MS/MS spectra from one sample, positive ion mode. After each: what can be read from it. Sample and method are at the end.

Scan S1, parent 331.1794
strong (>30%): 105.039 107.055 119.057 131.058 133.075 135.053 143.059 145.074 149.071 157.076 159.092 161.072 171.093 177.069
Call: No annotation. Retention time: 142 s.

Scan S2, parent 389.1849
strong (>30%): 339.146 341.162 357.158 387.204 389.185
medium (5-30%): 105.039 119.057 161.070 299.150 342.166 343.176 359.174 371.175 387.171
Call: Mass differences fit H2O to 371.175, CH2O to 359.174, CH4O to 357.158. Retention time: 166 s.

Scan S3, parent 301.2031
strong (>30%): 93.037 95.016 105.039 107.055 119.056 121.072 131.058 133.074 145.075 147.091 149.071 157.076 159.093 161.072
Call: Not annotated. Retention time: 164 s.

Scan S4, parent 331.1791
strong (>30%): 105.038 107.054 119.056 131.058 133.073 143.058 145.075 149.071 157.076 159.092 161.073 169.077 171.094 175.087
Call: No annotation. Retention time: 154 s.

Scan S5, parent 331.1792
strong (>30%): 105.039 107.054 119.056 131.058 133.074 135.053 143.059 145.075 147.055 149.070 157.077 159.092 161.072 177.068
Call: No annotation. Retention time: 144 s.

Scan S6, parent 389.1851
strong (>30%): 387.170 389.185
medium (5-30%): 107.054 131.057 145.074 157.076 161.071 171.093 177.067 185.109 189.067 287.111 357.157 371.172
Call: Mass differences fit CH4O to 357.157. Retention time: 159 s.

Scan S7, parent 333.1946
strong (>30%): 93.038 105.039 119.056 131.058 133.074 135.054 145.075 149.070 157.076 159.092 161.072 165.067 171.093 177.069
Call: Not annotated. Retention time: 162 s.

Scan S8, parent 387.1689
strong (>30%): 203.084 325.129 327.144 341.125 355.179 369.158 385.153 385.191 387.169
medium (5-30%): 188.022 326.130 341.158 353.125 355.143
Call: Mass differences fit H2O to 369.158, CH4O to 355.143. Retention time: 154 s.

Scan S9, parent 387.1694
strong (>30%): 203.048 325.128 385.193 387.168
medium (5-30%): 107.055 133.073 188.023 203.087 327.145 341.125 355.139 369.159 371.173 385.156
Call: No confident match or formula. Retention time: 148 s.

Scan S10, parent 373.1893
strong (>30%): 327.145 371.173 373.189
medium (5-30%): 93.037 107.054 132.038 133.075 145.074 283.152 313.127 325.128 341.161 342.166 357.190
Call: Mass differences fit CH4O to 341.161. Retention time: 163 s.

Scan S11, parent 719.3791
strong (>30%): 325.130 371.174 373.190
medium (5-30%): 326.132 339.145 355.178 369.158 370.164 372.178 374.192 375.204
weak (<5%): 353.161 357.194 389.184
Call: Formula candidates: C34H59N2O12S+, score 0.21. Retention time: 161 s.

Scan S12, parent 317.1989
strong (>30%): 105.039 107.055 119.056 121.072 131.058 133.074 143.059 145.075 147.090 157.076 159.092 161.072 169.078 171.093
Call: No annotation. Retention time: 134 s.

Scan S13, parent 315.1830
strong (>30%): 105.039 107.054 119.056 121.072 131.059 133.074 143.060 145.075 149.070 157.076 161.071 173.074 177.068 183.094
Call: Not annotated. Retention time: 143 s.

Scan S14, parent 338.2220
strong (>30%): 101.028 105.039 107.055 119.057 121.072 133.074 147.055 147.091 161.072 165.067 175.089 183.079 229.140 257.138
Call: No confident match or formula. Retention time: 149 s.

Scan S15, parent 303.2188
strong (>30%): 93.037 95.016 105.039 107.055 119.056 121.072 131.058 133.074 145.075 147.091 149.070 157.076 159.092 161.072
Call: Not annotated. Retention time: 162 s.

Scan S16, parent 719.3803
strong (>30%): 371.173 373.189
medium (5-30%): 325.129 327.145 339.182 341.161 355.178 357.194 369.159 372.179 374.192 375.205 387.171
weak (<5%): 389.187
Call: Formula candidates: C34H59N2O12S+, score 0.19. Retention time: 162 s.

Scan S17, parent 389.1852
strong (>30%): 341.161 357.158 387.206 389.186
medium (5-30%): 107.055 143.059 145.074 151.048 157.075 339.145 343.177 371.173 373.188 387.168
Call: Mass differences fit H2O to 371.173, CH4O to 357.158. Retention time: 167 s.

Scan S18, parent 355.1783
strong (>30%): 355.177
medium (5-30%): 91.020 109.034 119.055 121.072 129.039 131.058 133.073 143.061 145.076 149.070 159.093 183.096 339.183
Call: By mass alone: 145.076 C9H9N2+. Retention time: 163 s.

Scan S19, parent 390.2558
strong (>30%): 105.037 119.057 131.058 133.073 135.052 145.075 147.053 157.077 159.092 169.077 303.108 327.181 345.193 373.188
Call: By mass alone: 169.077 C11H9N2+. Retention time: 162 s.

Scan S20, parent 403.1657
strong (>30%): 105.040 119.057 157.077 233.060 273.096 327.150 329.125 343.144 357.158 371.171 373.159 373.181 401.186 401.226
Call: Mass differences fit C2H4O2 to 343.144. Retention time: 142 s.

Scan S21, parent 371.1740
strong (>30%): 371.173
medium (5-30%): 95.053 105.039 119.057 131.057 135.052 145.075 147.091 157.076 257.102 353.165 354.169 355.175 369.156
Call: No annotation. Retention time: 137 s.

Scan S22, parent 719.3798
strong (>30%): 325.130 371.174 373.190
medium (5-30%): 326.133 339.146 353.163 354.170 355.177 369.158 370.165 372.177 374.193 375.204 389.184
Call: Formula candidates: C34H59N2O12S+, score 0.25. Retention time: 159 s.

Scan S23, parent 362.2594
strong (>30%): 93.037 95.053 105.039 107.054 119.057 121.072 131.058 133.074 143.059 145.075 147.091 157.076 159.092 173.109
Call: Unknown. Retention time: 165 s.

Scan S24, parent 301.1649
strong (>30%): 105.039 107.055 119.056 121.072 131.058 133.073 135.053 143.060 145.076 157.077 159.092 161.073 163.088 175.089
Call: By mass alone: 145.076 C9H9N2+. Retention time: 145 s.

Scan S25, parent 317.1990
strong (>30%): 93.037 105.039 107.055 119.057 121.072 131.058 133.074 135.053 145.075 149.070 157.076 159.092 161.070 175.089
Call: Unassigned. Retention time: 131 s.

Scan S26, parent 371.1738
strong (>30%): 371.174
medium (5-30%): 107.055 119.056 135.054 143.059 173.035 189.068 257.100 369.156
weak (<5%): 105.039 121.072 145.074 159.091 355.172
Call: No confident match or formula. Retention time: 142 s.

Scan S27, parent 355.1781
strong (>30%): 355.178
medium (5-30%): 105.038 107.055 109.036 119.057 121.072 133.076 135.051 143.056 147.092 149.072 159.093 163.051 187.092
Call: Unassigned. Retention time: 143 s.

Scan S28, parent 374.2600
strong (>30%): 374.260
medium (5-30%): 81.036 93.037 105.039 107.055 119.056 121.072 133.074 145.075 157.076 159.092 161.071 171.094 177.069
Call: No annotation. Retention time: 139 s.

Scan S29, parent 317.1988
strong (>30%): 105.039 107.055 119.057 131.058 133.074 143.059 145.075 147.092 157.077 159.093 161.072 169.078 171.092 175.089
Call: Not annotated. Retention time: 133 s.

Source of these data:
Species: Sarcophyton glaucum
Mass spectrometer: maXis
This injection: latitude and longitude as deposited: 7.27 N, 134.53 E; setting: Short Drop-Off; strain: S. glaucum clade D; extract: dichloromethane-methanol (1:1); method: C18 reverse phase, ESI positive, maXis; material: soft coral crude extract
Dataset: Sarcophyton coral samples from Palau
Keywords: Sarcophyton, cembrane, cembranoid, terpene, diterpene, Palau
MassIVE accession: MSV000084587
